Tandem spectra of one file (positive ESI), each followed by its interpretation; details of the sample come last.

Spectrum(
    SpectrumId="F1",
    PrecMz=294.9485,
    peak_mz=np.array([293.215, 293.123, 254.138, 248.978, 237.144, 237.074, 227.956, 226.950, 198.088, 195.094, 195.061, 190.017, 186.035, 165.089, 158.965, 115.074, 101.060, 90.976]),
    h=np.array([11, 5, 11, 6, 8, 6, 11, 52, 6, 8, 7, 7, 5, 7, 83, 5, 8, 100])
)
Reads as inorganic or metal-containing ion. (p = 0.80). tR 588 s.

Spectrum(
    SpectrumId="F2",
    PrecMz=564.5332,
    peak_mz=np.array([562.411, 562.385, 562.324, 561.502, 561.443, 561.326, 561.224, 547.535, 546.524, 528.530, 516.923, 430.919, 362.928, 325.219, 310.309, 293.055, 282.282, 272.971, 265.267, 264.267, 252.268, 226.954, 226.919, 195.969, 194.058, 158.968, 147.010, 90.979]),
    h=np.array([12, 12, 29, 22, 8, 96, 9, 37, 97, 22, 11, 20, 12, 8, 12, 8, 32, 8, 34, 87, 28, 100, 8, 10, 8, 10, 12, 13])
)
Composition C36H70NO3+; not identified further. Some main peaks are unassigned, so the spectrum may be mixed. tR 588 s.

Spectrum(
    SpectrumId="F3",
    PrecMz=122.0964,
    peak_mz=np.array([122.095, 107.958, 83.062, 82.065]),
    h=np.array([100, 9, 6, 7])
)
Ion C8H12N+, likely [M+H]+ of C8H11N; structure open. tR 591 s.

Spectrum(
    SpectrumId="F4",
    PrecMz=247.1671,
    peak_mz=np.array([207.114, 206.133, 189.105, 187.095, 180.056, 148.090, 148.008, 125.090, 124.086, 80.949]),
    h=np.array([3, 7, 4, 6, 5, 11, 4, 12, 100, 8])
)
Tentative composition C12H19N6+. This scan alone may not settle the call. (p = 0.90). tR 592 s.
Peaks: 124.086 C6H10N3+

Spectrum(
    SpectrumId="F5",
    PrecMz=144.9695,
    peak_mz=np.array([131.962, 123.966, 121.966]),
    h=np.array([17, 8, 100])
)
Reads as inorganic or metal-containing ion. (p = 0.80). tR 600 s.

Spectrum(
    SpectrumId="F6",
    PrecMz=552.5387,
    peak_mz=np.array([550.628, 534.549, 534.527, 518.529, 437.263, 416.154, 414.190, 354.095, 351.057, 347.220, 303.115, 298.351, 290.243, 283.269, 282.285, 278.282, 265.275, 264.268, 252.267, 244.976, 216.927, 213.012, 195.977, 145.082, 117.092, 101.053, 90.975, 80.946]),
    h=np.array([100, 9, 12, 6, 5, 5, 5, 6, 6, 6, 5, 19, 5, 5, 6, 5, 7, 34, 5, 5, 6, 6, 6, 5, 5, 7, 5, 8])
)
Composition C35H70NO3+; not identified further. This scan alone may not settle the call. Some main peaks are unassigned, so the spectrum may be mixed. tR 606 s.

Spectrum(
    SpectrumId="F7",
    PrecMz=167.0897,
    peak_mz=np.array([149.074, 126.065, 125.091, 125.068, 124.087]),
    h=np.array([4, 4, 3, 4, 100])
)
Composition C9H12NO2+; not identified further. The selected precursor is its M+1 isotope peak. (p = 0.90). tR 611 s.

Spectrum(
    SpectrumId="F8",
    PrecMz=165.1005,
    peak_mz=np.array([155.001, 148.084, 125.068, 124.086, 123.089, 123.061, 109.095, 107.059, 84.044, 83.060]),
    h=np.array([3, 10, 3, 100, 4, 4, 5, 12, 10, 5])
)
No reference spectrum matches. No confident formula. Low-mass fragments fit 124.086 C6H10N3+, 107.059 C6H7N2+, 84.044 C4H6NO+, 83.060 C4H7N2+. tR 616 s.

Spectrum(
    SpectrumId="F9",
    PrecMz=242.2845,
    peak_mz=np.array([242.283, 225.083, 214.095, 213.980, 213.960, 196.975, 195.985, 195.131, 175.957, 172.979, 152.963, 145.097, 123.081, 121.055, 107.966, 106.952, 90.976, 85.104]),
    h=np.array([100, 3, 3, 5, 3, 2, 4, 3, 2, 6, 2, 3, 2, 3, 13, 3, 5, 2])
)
Tentative composition C16H36N+. tR 617 s.

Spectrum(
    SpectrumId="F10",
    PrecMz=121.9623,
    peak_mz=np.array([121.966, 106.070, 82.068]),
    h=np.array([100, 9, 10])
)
Reads as inorganic or metal-containing ion. This scan alone may not settle the call. (p = 0.71). tR 619 s.

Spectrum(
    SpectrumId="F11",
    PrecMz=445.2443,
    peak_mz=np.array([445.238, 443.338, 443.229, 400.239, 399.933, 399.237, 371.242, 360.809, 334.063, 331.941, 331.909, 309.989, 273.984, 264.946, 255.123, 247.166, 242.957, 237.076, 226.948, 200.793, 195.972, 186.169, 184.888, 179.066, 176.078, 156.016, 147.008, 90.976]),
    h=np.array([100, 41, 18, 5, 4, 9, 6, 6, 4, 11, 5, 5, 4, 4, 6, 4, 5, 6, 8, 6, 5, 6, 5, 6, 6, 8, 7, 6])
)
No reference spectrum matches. No confident formula. Losses from the precursor: CH2O2 to 399.237, C2H2O3 to 371.242. tR 626 s.

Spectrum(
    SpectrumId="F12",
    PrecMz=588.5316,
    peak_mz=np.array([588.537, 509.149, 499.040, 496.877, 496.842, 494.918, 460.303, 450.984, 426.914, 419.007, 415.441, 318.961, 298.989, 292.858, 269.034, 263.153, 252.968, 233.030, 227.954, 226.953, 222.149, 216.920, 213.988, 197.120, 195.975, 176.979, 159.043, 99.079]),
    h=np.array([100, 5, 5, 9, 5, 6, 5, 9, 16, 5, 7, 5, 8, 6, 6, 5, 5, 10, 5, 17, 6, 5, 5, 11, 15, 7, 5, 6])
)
Tentative composition C38H70NO3+. This scan alone may not settle the call. tR 628 s.

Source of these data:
Organism or sample type: Homo sapiens
Mass spectrometer: impact
Study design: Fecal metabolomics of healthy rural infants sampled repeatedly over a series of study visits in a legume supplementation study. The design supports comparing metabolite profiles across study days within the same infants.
Material: feces
Method: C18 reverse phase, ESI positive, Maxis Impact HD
Time: day 2
Clinical group: healthy
Extract: ethanol-water (9:1)
Title: Malawi Legume Study
MassIVE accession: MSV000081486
